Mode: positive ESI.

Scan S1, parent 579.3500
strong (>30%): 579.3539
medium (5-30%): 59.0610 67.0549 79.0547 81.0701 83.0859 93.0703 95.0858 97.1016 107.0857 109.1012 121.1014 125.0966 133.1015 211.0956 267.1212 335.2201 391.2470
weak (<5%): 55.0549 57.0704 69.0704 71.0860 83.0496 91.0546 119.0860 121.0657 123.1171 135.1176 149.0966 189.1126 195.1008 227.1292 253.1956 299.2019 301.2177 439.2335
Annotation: Small ions: 149.0966 C10H13O+, 135.1176 C10H15+, 133.1015 C10H13+, 125.0966 C8H13O+, 123.1171 C9H15+, 121.1014 C9H13+, 121.0657 C8H9O+, 119.0860 C9H11+, 109.1012 C8H13+, 107.0857 C8H11+, 97.1016 C7H13+, 95.0858 C7H11+, 93.0703 C7H9+, 91.0546 C7H7+, 83.0859 C6H11+, 83.0496 C5H7O+, 81.0701 C6H9+, 79.0547 C6H7+, 71.0860 C5H11+, 69.0704 C5H9+, 67.0549 C5H7+, 59.0610 C2H7N2+, 57.0704 C4H9+, 55.0549 C4H7+. No confident formula. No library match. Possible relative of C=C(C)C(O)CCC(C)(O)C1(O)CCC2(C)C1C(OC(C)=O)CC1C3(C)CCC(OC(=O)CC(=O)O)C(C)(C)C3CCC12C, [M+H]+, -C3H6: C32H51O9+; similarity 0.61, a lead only. Retention time: 5.1 min.

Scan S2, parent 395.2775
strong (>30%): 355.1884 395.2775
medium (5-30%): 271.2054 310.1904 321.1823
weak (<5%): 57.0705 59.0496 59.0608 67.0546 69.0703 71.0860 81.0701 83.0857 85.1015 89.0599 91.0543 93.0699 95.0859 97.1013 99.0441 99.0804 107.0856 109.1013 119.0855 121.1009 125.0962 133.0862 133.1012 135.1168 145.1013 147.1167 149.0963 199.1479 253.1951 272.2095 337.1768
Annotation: Small ions: 149.0963 C10H13O+, 147.1167 C11H15+, 133.0862 C6H13O3+, 121.1009 C9H13+, 109.1013 C8H13+, 95.0859 C7H11+, 93.0699 C7H9+, 89.0599 C4H9O2+, 81.0701 C6H9+, 71.0860 C5H11+, 67.0546 C5H7+, 59.0496 C3H7O+. No confident formula. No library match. Retention time: 5.2 min.

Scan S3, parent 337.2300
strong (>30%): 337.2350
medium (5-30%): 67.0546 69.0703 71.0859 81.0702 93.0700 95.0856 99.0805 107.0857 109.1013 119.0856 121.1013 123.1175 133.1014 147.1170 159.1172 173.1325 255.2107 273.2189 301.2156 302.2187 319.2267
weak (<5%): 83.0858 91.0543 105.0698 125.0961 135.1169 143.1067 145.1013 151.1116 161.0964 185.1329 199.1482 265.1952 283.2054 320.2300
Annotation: Small ions: 173.1325 C13H17+, 159.1172 C12H15+, 147.1170 C11H15+, 145.1013 C11H13+, 135.1169 C10H15+, 133.1014 C10H13+, 123.1175 C9H15+, 121.1013 C9H13+, 119.0856 C9H11+, 109.1013 C8H13+, 107.0857 C8H11+, 105.0698 C8H9+, 95.0856 C7H11+, 93.0700 C7H9+, 91.0543 C7H7+, 83.0858 C6H11+, 81.0702 C6H9+, 71.0859 C5H11+, 69.0703 C5H9+, 67.0546 C5H7+. No confident formula. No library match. Retention time: 5.2 min.

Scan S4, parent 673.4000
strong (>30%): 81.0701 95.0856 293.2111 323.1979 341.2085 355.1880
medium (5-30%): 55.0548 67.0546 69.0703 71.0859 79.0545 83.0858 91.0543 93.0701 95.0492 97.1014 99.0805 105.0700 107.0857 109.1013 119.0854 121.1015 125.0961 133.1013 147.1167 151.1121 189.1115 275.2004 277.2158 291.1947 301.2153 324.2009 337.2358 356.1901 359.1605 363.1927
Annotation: Small ions: 151.1121 C10H15O+, 147.1167 C11H15+, 133.1013 C10H13+, 121.1015 C9H13+, 119.0854 C9H11+, 109.1013 C8H13+, 107.0857 C8H11+, 105.0700 C8H9+, 97.1014 C7H13+, 95.0856 C7H11+, 93.0701 C7H9+, 91.0543 C7H7+, 83.0858 C6H11+, 81.0701 C6H9+, 79.0545 C6H7+, 71.0859 C5H11+, 69.0703 C5H9+, 67.0546 C5H7+, 55.0548 C4H7+. No confident formula. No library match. Retention time: 5.2 min.

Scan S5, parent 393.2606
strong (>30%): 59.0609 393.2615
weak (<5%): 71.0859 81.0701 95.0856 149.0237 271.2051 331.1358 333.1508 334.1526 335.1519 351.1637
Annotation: Composition C21H38NaO5+; not identified further. Another ion of the same compound would help confirm this. Retention time: 5.2 min.

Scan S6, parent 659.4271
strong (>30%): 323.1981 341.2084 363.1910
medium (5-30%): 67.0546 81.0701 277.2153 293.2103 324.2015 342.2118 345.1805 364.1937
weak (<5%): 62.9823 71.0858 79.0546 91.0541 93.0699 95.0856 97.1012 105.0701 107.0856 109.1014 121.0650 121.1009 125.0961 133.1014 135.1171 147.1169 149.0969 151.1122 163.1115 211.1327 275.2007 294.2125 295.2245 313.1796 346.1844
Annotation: Small ions: 81.0701 C6H9+, 67.0546 C5H7+. Candidate ion formulas, none certain: C37H59N2O8+, score 0.14. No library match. Retention time: 5.2 min.

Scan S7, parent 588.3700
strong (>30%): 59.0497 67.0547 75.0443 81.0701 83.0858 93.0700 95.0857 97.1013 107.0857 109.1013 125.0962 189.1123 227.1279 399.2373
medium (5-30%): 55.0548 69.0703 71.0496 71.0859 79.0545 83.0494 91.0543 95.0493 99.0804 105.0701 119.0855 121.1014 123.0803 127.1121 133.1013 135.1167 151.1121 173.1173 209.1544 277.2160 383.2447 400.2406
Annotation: Ion formula probably C30H54NO10+. Retention time: 5.2 min.
Peaks: 55.0548 C4H7+; 59.0497 C3H7O+; 67.0547 C5H7+; 69.0703 C5H9+; 71.0496 C4H7O+; 71.0859 C5H11+; 75.0443 C3H7O2+; 79.0545 C6H7+; 81.0701 C6H9+; 83.0494 C5H7O+; 83.0858 C6H11+; 91.0543 C7H7+; 93.0700 C7H9+; 95.0493 C6H7O+; 95.0857 C7H11+; 97.1013 C7H13+; 99.0804 C6H11O+; 105.0701 C8H9+; 107.0857 C8H11+; 109.1013 C8H13+; 119.0855 C9H11+; 121.1014 C9H13+; 123.0803 C8H11O+; 125.0962 C8H13O+; 127.1121 C8H15O+; 133.1013 C10H13+; 135.1167 C10H15+; 151.1121 C10H15O+; 173.1173 C9H17O3+; 189.1123 C9H17O4+; 209.1544 C13H21O2+; 227.1279 C12H19O4+; 277.2160 C18H29O2+; 383.2447 C21H35O6+; 399.2373 C21H35O7+

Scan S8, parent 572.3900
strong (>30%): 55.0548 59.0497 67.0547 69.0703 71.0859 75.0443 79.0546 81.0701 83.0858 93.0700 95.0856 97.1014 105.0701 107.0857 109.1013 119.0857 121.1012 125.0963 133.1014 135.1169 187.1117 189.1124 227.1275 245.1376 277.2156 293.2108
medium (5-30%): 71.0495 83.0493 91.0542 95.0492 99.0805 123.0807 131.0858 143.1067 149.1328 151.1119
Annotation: Small ions: 149.1328 C11H17+, 135.1169 C10H15+, 133.1014 C10H13+, 131.0858 C10H11+, 123.0807 C8H11O+, 121.1012 C9H13+, 119.0857 C9H11+, 109.1013 C8H13+, 107.0857 C8H11+, 105.0701 C8H9+, 97.1014 C7H13+, 95.0856 C7H11+, 93.0700 C7H9+, 91.0542 C7H7+, 83.0858 C6H11+, 81.0701 C6H9+, 79.0546 C6H7+, 75.0443 C3H7O2+, 71.0859 C5H11+, 71.0495 C4H7O+, 69.0703 C5H9+, 67.0547 C5H7+, 59.0497 C3H7O+, 55.0548 C4H7+. Candidate ion formulas, none certain: C29H54N3O8+, score 0.22. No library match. Retention time: 5.2 min.

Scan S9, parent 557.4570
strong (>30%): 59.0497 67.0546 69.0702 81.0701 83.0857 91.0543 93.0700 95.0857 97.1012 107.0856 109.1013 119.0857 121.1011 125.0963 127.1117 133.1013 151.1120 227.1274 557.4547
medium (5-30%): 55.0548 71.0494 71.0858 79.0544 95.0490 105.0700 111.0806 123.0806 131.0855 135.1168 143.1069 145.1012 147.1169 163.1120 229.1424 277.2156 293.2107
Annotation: Composition C36H61O4+; not identified further. This scan alone may not settle the call. Confidence 0.92. Retention time: 5.2 min.
Peaks: 55.0548 C4H7+; 59.0497 C3H7O+; 67.0546 C5H7+; 69.0702 C5H9+; 71.0494 C4H7O+; 71.0858 C5H11+; 79.0544 C6H7+; 81.0701 C6H9+; 83.0857 C6H11+; 91.0543 C7H7+; 93.0700 C7H9+; 95.0490 C6H7O+; 95.0857 C7H11+; 97.1012 C7H13+; 105.0700 C8H9+; 107.0856 C8H11+; 109.1013 C8H13+; 111.0806 C7H11O+; 119.0857 C9H11+; 121.1011 C9H13+; 123.0806 C8H11O+; 125.0963 C8H13O+; 127.1117 C8H15O+; 131.0855 C10H11+; 133.1013 C10H13+; 135.1168 C10H15+; 143.1069 C8H15O2+; 145.1012 C11H13+; 147.1169 C11H15+; 151.1120 C10H15O+; 163.1120 C11H15O+; 227.1274 C12H19O4+; 229.1424 C12H21O4+; 277.2156 C18H29O2+; 293.2107 C18H29O3+; 557.4547 C36H61O4+ (precursor)

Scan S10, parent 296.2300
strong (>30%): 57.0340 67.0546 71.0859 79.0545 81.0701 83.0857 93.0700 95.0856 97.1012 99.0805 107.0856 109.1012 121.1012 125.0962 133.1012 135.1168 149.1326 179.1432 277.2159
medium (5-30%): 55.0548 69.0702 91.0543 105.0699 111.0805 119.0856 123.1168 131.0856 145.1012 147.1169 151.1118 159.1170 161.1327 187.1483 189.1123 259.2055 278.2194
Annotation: Composition C18H31O3+; not identified further. The selected precursor is its M+1 isotope peak. Confidence 0.98. Retention time: 5.2 min.

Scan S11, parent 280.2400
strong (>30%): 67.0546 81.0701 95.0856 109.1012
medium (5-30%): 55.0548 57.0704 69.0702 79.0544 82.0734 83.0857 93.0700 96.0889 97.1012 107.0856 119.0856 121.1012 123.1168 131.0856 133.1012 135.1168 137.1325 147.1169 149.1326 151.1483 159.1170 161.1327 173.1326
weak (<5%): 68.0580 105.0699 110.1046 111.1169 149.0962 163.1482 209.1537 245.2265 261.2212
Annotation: Small ions: 161.1327 C12H17+, 151.1483 C11H19+, 149.1326 C11H17+, 147.1169 C11H15+, 137.1325 C10H17+, 135.1168 C10H15+, 133.1012 C10H13+, 123.1168 C9H15+, 121.1012 C9H13+, 119.0856 C9H11+, 109.1012 C8H13+, 107.0856 C8H11+, 97.1012 C7H13+, 95.0856 C7H11+, 93.0700 C7H9+, 83.0857 C6H11+, 81.0701 C6H9+, 79.0544 C6H7+, 69.0702 C5H9+, 67.0546 C5H7+, 57.0704 C4H9+, 55.0548 C4H7+. No confident formula. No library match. Retention time: 5.2 min.

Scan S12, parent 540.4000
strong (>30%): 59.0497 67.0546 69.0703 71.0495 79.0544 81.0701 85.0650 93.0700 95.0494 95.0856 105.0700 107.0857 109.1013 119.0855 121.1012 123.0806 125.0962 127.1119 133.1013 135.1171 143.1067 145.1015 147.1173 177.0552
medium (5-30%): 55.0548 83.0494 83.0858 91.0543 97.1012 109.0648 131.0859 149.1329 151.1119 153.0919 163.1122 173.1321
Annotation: Small ions: 173.1321 C13H17+, 163.1122 C11H15O+, 153.0919 C9H13O2+, 149.1329 C11H17+, 147.1173 C11H15+, 145.1015 C11H13+, 135.1171 C10H15+, 133.1013 C10H13+, 131.0859 C10H11+, 121.1012 C9H13+, 119.0855 C9H11+, 109.1013 C8H13+, 107.0857 C8H11+, 105.0700 C8H9+, 97.1012 C7H13+, 95.0856 C7H11+, 95.0494 C6H7O+, 93.0700 C7H9+, 91.0543 C7H7+, 85.0650 C5H9O+, 83.0858 C6H11+, 83.0494 C5H7O+, 81.0701 C6H9+, 79.0544 C6H7+, 71.0495 C4H7O+, 69.0703 C5H9+, 67.0546 C5H7+, 59.0497 C3H7O+, 55.0548 C4H7+. Candidate ion formulas, none certain: C29H54N3O6+, score 0.18. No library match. Retention time: 5.2 min.

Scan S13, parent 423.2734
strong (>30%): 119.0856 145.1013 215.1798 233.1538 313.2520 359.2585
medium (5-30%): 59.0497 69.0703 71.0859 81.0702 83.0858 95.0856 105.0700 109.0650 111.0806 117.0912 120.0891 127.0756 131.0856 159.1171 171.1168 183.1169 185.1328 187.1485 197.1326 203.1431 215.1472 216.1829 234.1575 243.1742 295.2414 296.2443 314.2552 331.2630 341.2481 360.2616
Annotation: Ion C24H39O6+, likely [M+H]+ of C24H38O6; structure open. Confidence 0.77. Retention time: 5.2 min.
Ranked candidates for C24H38O6 [M+H]+: CC(CCC(=O)O)C1CCC2C(C(=O)O)C(C3(C)CCCCC3C(=O)O)CCC12C (21%); CC(C)(CCCCCc1cc(O)c(CCCCCC(C)(C)C(=O)O)cc1O)C(=O)O (5%); CC(C)(CCCCCc1ccc(CCCCCC(C)(C)C(=O)O)c(O)c1O)C(=O)O (5%); CC(C)(CCCCCc1cc(O)cc(CCCCCC(C)(C)C(=O)O)c1O)C(=O)O (5%); not listed (64%)
Peaks: 59.0497 C3H7O+; 69.0703 C5H9+; 71.0859 C5H11+; 81.0702 C6H9+; 83.0858 C6H11+; 95.0856 C7H11+; 105.0700 C8H9+; 109.0650 C7H9O+; 111.0806 C7H11O+; 117.0912 C6H13O2+; 119.0856 C9H11+; 127.0756 C7H11O2+; 131.0856 C10H11+; 145.1013 C11H13+; 159.1171 C12H15+; 171.1168 C13H15+; 183.1169 C14H15+; 185.1328 C14H17+; 187.1485 C14H19+; 197.1326 C15H17+; 203.1431 C14H19O+; 215.1798 C16H23+; 233.1538 C15H21O2+; 243.1742 C17H23O+; 295.2414 C22H31+; 313.2520 C22H33O+; 331.2630 C22H35O2+; 341.2481 C23H33O2+; 359.2585 C23H35O3+

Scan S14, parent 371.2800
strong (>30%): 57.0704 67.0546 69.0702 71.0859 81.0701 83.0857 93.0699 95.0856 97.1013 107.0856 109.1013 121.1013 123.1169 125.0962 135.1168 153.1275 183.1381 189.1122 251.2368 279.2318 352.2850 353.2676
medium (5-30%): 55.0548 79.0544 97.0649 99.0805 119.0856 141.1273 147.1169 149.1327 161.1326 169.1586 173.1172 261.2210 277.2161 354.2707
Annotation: A weak lead: MG 18:2;O, C21H38O5, [M+H]+. Confidence 0.54. Retention time: 5.2 min.
Peaks: 55.0548 C4H7+; 57.0704 C4H9+; 67.0546 C5H7+; 69.0702 C5H9+; 71.0859 C5H11+; 79.0544 C6H7+; 81.0701 C6H9+; 83.0857 C6H11+; 93.0699 C7H9+; 95.0856 C7H11+; 97.0649 C6H9O+; 97.1013 C7H13+; 99.0805 C6H11O+; 107.0856 C8H11+; 109.1013 C8H13+; 119.0856 C9H11+; 121.1013 C9H13+; 123.1169 C9H15+; 125.0962 C8H13O+; 135.1168 C10H15+; 141.1273 C9H17O+; 147.1169 C11H15+; 149.1327 C11H17+; 153.1275 C10H17O+; 161.1326 C12H17+; 169.1586 C11H21O+; 173.1172 C9H17O3+; 183.1381 C11H19O2+; 189.1122 C9H17O4+; 251.2368 C17H31O+; 261.2210 C18H29O+; 277.2161 C18H29O2+; 279.2318 C18H31O2+; 353.2676 C21H37O4+

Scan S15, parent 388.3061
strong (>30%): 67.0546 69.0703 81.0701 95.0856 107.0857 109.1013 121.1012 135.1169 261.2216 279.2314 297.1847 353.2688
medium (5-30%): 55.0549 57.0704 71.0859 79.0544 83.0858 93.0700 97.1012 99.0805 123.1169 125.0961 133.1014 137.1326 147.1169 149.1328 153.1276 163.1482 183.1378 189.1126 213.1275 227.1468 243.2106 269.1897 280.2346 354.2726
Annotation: Ion C21H42NO5+, likely [M+NH4]+ of C21H38O5; structure open. Confidence 0.97. Retention time: 5.2 min.
Peaks: 55.0549 C4H7+; 57.0704 C4H9+; 67.0546 C5H7+; 69.0703 C5H9+; 71.0859 C5H11+; 79.0544 C6H7+; 81.0701 C6H9+; 83.0858 C6H11+; 93.0700 C7H9+; 95.0856 C7H11+; 97.1012 C7H13+; 99.0805 C6H11O+; 107.0857 C8H11+; 109.1013 C8H13+; 121.1012 C9H13+; 123.1169 C9H15+; 125.0961 C8H13O+; 133.1014 C10H13+; 135.1169 C10H15+; 137.1326 C10H17+; 147.1169 C11H15+; 149.1328 C11H17+; 153.1276 C10H17O+; 163.1482 C12H19+; 183.1378 C11H19O2+; 189.1126 C9H17O4+; 213.1275 C15H17O+; 243.2106 C18H27+; 261.2216 C18H29O+; 279.2314 C18H31O2+; 353.2688 C21H37O4+

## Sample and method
Mass spectrometer: Q Exactive
Study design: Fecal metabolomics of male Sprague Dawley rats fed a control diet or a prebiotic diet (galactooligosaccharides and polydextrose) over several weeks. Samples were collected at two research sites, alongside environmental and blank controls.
Material: bedding
Run type: medium control
Project: ONR RatStudy
Keywords: Sleep Deprivation
Repository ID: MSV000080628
